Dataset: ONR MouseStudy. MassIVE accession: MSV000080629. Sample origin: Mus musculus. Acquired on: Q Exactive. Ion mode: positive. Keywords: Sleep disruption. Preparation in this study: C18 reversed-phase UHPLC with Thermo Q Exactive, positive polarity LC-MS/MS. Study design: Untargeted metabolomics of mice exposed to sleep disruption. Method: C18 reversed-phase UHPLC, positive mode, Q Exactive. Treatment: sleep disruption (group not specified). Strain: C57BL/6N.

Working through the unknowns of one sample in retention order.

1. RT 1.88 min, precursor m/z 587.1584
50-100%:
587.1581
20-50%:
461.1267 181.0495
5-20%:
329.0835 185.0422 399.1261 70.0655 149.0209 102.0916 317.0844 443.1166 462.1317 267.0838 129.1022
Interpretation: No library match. No formula scored well. Fragments with one fitting formula: 102.0916 C5H12NO+, 70.0655 C4H8N+. Commonly read as 70.0655 (proline immonium), though other structures fit.

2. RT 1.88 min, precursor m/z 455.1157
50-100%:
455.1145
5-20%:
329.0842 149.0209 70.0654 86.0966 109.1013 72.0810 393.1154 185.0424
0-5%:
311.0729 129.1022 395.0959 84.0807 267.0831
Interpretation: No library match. Tentative formulas, best first: C16H27N2O9S2+ (score 0.11, explains 97%). Precursor loses C2H4O2 to 395.0959. Fragments with one fitting formula: 109.1013 C8H13+, 86.0966 C5H12N+, 84.0807 C5H10N+, 72.0810 C4H10N+, 70.0654 C4H8N+. Commonly read as 86.0966 (leucine or isoleucine immonium), 84.0807 (lysine or pipecolate immonium), 70.0654 (proline immonium), though other structures fit.

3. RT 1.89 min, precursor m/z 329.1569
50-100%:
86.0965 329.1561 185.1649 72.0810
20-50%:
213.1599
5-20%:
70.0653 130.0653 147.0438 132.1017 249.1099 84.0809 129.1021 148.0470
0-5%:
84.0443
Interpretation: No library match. No formula scored well. Fragments with one fitting formula: 130.0653 C9H8N+, 86.0965 C5H12N+, 84.0809 C5H10N+, 72.0810 C4H10N+, 70.0653 C4H8N+. Commonly read as 86.0965 (leucine or isoleucine immonium), 70.0653 (proline immonium), though other structures fit.

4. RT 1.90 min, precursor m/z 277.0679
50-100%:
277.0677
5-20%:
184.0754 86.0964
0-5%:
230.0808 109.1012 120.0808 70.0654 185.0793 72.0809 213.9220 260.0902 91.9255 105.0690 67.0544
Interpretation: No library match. No formula scored well. Fragments with one fitting formula: 109.1012 C8H13+, 105.0690 C8H9+, 86.0964 C5H12N+, 72.0809 C4H10N+, 70.0654 C4H8N+, 67.0544 C5H7+. Commonly read as 70.0654 (proline immonium), though other structures fit.

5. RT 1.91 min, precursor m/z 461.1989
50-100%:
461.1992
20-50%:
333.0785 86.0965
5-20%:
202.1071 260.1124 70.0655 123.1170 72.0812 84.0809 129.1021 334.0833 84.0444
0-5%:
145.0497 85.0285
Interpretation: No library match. No formula scored well. Fragments with one fitting formula: 123.1170 C9H15+, 86.0965 C5H12N+, 85.0285 C4H5O2+, 84.0809 C5H10N+, 84.0444 C4H6NO+, 72.0812 C4H10N+, 70.0655 C4H8N+. Commonly read as 86.0965 (leucine or isoleucine immonium), 84.0809 (lysine or pipecolate immonium), 70.0655 (proline immonium), though other structures fit.

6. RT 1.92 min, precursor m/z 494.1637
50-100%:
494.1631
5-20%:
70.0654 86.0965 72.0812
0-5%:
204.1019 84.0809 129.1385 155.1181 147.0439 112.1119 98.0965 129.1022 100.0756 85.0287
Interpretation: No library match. Tentative formulas, best first: C17H29N5O10P+ (score 0.09, explains 97%). Fragments with one fitting formula: 155.1181 C8H15N2O+, 129.1385 C7H17N2+, 112.1119 C7H14N+, 98.0965 C6H12N+, 86.0965 C5H12N+, 85.0287 C4H5O2+, 84.0809 C5H10N+, 72.0812 C4H10N+, 70.0654 C4H8N+. Commonly read as 86.0965 (leucine or isoleucine immonium), 84.0809 (lysine or pipecolate immonium), 70.0654 (proline immonium), though other structures fit.

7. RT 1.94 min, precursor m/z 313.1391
50-100%:
236.0915 [C12H14NO4+] 278.1015 [C14H16NO5+] 86.0965 [C5H12N+] 132.1019 [C6H14NO2+] 208.0969 [C11H14NO3+]
20-50%:
253.0960 253.1185 [C12H17N2O4+] 209.0269 210.1125 [C11H16NO3+] 250.1066 [C13H16NO4+] 260.0912 [C14H14NO4+] 235.1074 [C12H15N2O3+] 155.0817 [C7H11N2O2+] 151.0388 [C8H7O3+]
Interpretation: Tentative composition C14H21N2O6+.

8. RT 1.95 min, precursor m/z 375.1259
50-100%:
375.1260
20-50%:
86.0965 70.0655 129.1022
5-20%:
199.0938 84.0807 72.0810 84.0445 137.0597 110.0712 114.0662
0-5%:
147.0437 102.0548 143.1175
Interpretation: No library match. Tentative formulas, best first: C12H19N6O8+ (score 0.16, explains 100%). Precursor loses C6H8O6 to 199.0938. Fragments with one fitting formula: 110.0712 C5H8N3+, 102.0548 C4H8NO2+, 86.0965 C5H12N+, 84.0807 C5H10N+, 84.0445 C4H6NO+, 72.0810 C4H10N+, 70.0655 C4H8N+. Commonly read as 110.0712 (histidine immonium), 86.0965 (leucine or isoleucine immonium), 84.0807 (lysine or pipecolate immonium), though other structures fit.

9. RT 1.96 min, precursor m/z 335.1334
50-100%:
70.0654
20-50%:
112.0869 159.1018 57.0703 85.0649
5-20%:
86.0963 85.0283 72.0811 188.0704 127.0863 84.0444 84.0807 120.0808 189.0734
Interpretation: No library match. Tentative formulas, best first: C15H19N4O5+ (score 0.12, explains 100%). Precursor loses C6H8O6 to 159.1018. Fragments with one fitting formula: 159.1018 C8H15O3+, 120.0808 C8H10N+, 86.0963 C5H12N+, 85.0649 C5H9O+, 85.0283 C4H5O2+, 84.0807 C5H10N+, 84.0444 C4H6NO+, 72.0811 C4H10N+, 70.0654 C4H8N+, 57.0703 C4H9+. Commonly read as 86.0963 (leucine or isoleucine immonium), 70.0654 (proline immonium), though other structures fit.

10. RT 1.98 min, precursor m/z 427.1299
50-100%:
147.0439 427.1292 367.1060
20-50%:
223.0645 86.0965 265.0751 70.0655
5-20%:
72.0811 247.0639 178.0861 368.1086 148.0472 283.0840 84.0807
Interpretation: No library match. No formula scored well. Fragments with one fitting formula: 86.0965 C5H12N+, 84.0807 C5H10N+, 72.0811 C4H10N+, 70.0655 C4H8N+. Commonly read as 86.0965 (leucine or isoleucine immonium), 70.0655 (proline immonium), though other structures fit.

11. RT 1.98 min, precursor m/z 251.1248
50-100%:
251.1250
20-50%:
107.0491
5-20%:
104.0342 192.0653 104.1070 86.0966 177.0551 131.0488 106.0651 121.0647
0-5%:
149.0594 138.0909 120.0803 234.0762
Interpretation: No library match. No formula scored well. Fragments with one fitting formula: 120.0803 C8H10N+, 106.0651 C7H8N+, 104.1070 C5H14NO+, 104.0342 C3H6NO3+, 86.0966 C5H12N+. Commonly read as 104.1070 (choline), 86.0966 (leucine or isoleucine immonium), though other structures fit.

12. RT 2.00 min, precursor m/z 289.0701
50-100%:
243.0649 [C14H11O4+] 215.0702 [C13H11O3+] 149.0233 [C8H5O3+]
20-50%:
271.0596 [C15H11O5+]
5-20%:
244.0683 216.0737 107.0490 [C7H7O+] 272.0628
0-5%:
150.0267 153.0182 [C7H5O4+]
Interpretation: [M+H]+ of C15H12O6; best candidate, uncertain: Dihydrokaempferol, O=C1c2c(O)cc(O)cc2OC(c2ccc(O)cc2)C1O.
Ranked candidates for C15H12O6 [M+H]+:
Dihydrokaempferol, O=C1c2c(O)cc(O)cc2OC(c2ccc(O)cc2)C1O, p=59%
other, p=41%

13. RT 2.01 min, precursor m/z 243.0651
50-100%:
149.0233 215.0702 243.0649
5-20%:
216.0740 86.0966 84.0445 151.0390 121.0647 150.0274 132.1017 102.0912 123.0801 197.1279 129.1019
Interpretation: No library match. No formula scored well. Precursor loses CO to 215.0702. Fragments with one fitting formula: 86.0966 C5H12N+, 84.0445 C4H6NO+.

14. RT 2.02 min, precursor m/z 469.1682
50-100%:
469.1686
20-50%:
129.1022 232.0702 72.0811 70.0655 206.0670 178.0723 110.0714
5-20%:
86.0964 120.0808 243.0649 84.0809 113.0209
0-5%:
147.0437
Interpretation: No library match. No formula scored well. Fragments with one fitting formula: 120.0808 C8H10N+, 86.0964 C5H12N+, 84.0809 C5H10N+, 72.0811 C4H10N+, 70.0655 C4H8N+. Commonly read as 120.0808 (phenylalanine immonium), 86.0964 (leucine or isoleucine immonium), 84.0809 (lysine or pipecolate immonium), though other structures fit.

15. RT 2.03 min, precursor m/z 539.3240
50-100%:
539.3225 [C30H43N4O5+ (precursor)] 129.1385 [C7H17N2+] 191.0702 [C11H11O3+] 147.0439 [C9H7O2+] 112.1121 [C7H14N+] 248.1275 [C14H18NO3+]
20-50%:
319.2015 [C18H27N2O3+] 70.0653 [C4H8N+] 297.0742 72.0810 [C4H10N+] 155.1181 [C8H15N2O+] 86.0963 [C5H12N+] 84.0808 [C5H10N+]
5-20%:
204.1025 [C12H14NO2+]
Interpretation: C30H43N4O5+; most likely C30H42N4O5 as [M+H]+. No structure assigned.

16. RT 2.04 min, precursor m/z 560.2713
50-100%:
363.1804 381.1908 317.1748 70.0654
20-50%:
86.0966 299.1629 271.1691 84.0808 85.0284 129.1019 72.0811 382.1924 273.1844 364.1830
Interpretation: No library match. No formula scored well. Fragments with one fitting formula: 86.0966 C5H12N+, 85.0284 C4H5O2+, 84.0808 C5H10N+, 72.0811 C4H10N+, 70.0654 C4H8N+. Commonly read as 86.0966 (leucine or isoleucine immonium), 84.0808 (lysine or pipecolate immonium), 70.0654 (proline immonium), though other structures fit.

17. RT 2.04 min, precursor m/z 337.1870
50-100%:
207.0652 [C11H11O4+] 337.1867 [C16H25N4O4+ (precursor)]
20-50%:
175.0389 [C10H7O3+]
5-20%:
114.1026 [C5H12N3+] 208.0684 320.1602 [C16H22N3O4+] 131.1290 [C5H15N4+] 115.0865 [C5H11N2O+]
0-5%:
147.0440 [C9H7O2+] 72.0810 278.1367 176.0419 157.1084 119.0491
Interpretation: [M+H]+ of C16H24N4O4; best candidate, uncertain: Sinapoylagmatine, COc1cc(C=CC(=O)NCCCCN=C(N)N)cc(OC)c1O.
Ranked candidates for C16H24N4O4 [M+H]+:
Sinapoylagmatine, COc1cc(C=CC(=O)NCCCCN=C(N)N)cc(OC)c1O, p=64%
other, p=36%

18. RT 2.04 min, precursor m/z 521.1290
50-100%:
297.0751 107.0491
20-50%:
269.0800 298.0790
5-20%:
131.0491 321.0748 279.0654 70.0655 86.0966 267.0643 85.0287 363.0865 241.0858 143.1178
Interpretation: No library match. Tentative formulas, best first: C25H21N4O9+ (score 0.12, explains 100%). Fragments with one fitting formula: 107.0491 C7H7O+, 86.0966 C5H12N+, 85.0287 C4H5O2+, 70.0655 C4H8N+. Commonly read as 86.0966 (leucine or isoleucine immonium), 70.0655 (proline immonium), though other structures fit.

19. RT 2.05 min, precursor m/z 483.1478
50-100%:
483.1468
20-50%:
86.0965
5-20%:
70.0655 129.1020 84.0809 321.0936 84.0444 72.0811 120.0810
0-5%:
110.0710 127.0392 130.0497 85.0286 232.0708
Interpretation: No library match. No formula scored well. Precursor loses C6H10O5 to 321.0936. Fragments with one fitting formula: 130.0497 C5H8NO3+, 127.0392 C6H7O3+, 120.0810 C8H10N+, 110.0710 C5H8N3+, 86.0965 C5H12N+, 85.0286 C4H5O2+, 84.0809 C5H10N+, 84.0444 C4H6NO+, 72.0811 C4H10N+, 70.0655 C4H8N+. Commonly read as 120.0810 (phenylalanine immonium), 86.0965 (leucine or isoleucine immonium), 84.0809 (lysine or pipecolate immonium), though other structures fit.

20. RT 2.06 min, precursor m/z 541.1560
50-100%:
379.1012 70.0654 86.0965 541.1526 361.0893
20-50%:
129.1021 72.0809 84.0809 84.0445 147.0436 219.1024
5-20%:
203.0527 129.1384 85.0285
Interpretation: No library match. No formula scored well. Fragments with one fitting formula: 129.1384 C7H17N2+, 86.0965 C5H12N+, 85.0285 C4H5O2+, 84.0809 C5H10N+, 84.0445 C4H6NO+, 72.0809 C4H10N+, 70.0654 C4H8N+. Commonly read as 86.0965 (leucine or isoleucine immonium), 84.0809 (lysine or pipecolate immonium), 84.0445 (glutamate or glutamine fragment), though other structures fit.

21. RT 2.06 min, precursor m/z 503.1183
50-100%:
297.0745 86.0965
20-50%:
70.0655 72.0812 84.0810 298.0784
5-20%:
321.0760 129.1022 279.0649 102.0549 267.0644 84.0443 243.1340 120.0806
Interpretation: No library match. No formula scored well. Fragments with one fitting formula: 120.0806 C8H10N+, 102.0549 C4H8NO2+, 86.0965 C5H12N+, 84.0810 C5H10N+, 84.0443 C4H6NO+, 72.0812 C4H10N+, 70.0655 C4H8N+. Commonly read as 86.0965 (leucine or isoleucine immonium), 84.0810 (lysine or pipecolate immonium), 84.0443 (glutamate or glutamine fragment), though other structures fit.

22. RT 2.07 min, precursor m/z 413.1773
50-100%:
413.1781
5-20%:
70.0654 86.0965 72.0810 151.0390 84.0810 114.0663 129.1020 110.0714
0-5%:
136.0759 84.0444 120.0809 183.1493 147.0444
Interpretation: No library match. No formula scored well. Fragments with one fitting formula: 136.0759 C8H10NO+, 120.0809 C8H10N+, 86.0965 C5H12N+, 84.0810 C5H10N+, 84.0444 C4H6NO+, 72.0810 C4H10N+, 70.0654 C4H8N+. Commonly read as 136.0759 (tyrosine immonium), 120.0809 (phenylalanine immonium), 84.0810 (lysine or pipecolate immonium), though other structures fit.

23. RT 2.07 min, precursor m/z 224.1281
50-100%:
95.0855 [C7H11+] 224.1283 [C12H18NO3+ (precursor)]
20-50%:
123.0804 [C8H11O+] 149.0962 [C10H13O+] 165.0547 [C9H9O3+] 93.0699 [C7H9+]
5-20%:
119.0855 [C9H11+] 135.1168 [C10H15+] 121.0646 [C8H9O+] 207.0654 85.0649 [C5H9O+] 161.1326 67.0546 [C5H7+] 175.0386
Interpretation: Tentative composition C12H18NO3+.

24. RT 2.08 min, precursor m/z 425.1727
50-100%:
147.0916 [C9H11N2+] 72.0811 [C4H10N+] 309.0748 [C18H13O5+] 365.1714 187.0392 [C11H7O3+]
20-50%:
86.0964 [C5H12N+] 408.1432 [C23H22NO6+] 70.0655 [C4H8N+] 363.1927 136.0757 [C8H10NO+] 323.1592 281.1484 277.0501 [C17H9O4+] 127.0394 [C6H7O3+]
Interpretation: Tentative composition C23H25N2O6+. A better scan would help confirm this.

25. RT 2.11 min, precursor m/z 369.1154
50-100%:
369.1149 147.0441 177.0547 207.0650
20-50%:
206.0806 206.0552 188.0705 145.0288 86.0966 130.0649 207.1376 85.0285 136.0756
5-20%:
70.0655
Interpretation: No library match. No formula scored well. Fragments with one fitting formula: 130.0649 C9H8N+, 86.0966 C5H12N+, 85.0285 C4H5O2+, 70.0655 C4H8N+. Commonly read as 130.0649 (indole methylene), 86.0966 (leucine or isoleucine immonium), 70.0655 (proline immonium), though other structures fit.

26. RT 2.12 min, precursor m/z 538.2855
50-100%:
209.1535 [C13H21O2+] 129.1385 191.0701 [C11H11O3+]
20-50%:
147.0440 [C9H7O2+] 112.1120 248.1278 [C14H18NO3+] 115.0389 [C5H7O3+] 319.2013 133.1010 [C10H13+] 167.1431 [C11H19O+] 227.1642 [C13H23O3+]
5-20%:
97.0284 [C5H5O2+] 151.1118 [C10H15O+] 191.1430 [C13H19O+]
Interpretation: Tentative composition C24H44NO12+.

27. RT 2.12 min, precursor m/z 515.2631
50-100%:
515.2626 [C28H36N4NaO4+ (precursor)]
5-20%:
183.0650 86.0967 [C5H12N+] 70.0654 [C4H8N+] 155.0707 [C8H11O3+] 84.0808 [C5H10N+] 72.0810 [C4H10N+]
0-5%:
84.0446 [C4H6NO+] 129.1023 [C6H13N2O+] 123.0443 [C7H7O2+] 473.2557 [C28H33N4O3+] 85.0285 [C4H5O2+] 181.0495 [C9H9O4+] 167.0698 [C9H11O3+]
Interpretation: [M+Na]+ of C28H36N4O4; a weak lead is O=C1C2c3cc(ccc3OC2c2ccc(O)cc2)C2CC(O)=NCCCN1CCCCNCCCN2 or something close to it. This ion alone may not settle the call.

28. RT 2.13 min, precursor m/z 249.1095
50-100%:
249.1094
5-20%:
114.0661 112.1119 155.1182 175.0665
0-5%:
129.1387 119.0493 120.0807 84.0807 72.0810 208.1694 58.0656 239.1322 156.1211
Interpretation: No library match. Tentative formulas, best first: C8H18N4O3P+ (score 0.10, explains 78%). Fragments with one fitting formula: 155.1182 C8H15N2O+, 129.1387 C7H17N2+, 120.0807 C8H10N+, 114.0661 C4H8N3O+, 112.1119 C7H14N+, 84.0807 C5H10N+, 72.0810 C4H10N+, 58.0656 C3H8N+. Commonly read as 120.0807 (phenylalanine immonium), 84.0807 (lysine or pipecolate immonium), though other structures fit.

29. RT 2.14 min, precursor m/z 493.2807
50-100%:
493.2804 [C28H37N4O4+ (precursor)] 265.0854 [C17H13O3+]
20-50%:
155.1178 [C8H15N2O+] 251.0698 [C16H11O3+]
5-20%:
98.0964 [C6H12N+] 229.2020 [C11H25N4O+] 119.0490 [C8H7O+] 100.0756 [C5H10NO+] 120.0571 [C8H8O+•] 112.1120 [C7H14N+] 214.1912 [C11H24N3O+] 266.0888 129.1385 [C7H17N2+] 464.2537 [C27H34N3O4+]
Interpretation: [M+H]+ of C28H36N4O4; a weak lead is O=C1C2c3cc(ccc3OC2c2ccc(O)cc2)C2CC(O)=NCCCN1CCCCNCCCN2 or something close to it.
Ranked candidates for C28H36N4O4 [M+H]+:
O=C1C2c3cc(ccc3OC2c2ccc(O)cc2)C2CC(O)=NCCCN1CCCCNCCCN2, p=35%
O=C1CC2NCCCNCCCCN(CCCN1)C(=O)C=Cc1ccc(O)c(c1)Oc1ccc2cc1, p=12%
O=C1CC2NCCCNCCCCN(CCCN1)C(=O)C1c3c(cccc32)OC1c1ccc(O)cc1, p=11%
O=C1CC2NCCCCNCCCN(CCCN1)C(=O)C1c3cc2ccc3OC1c1ccc(O)cc1, p=6%
other, p=36%
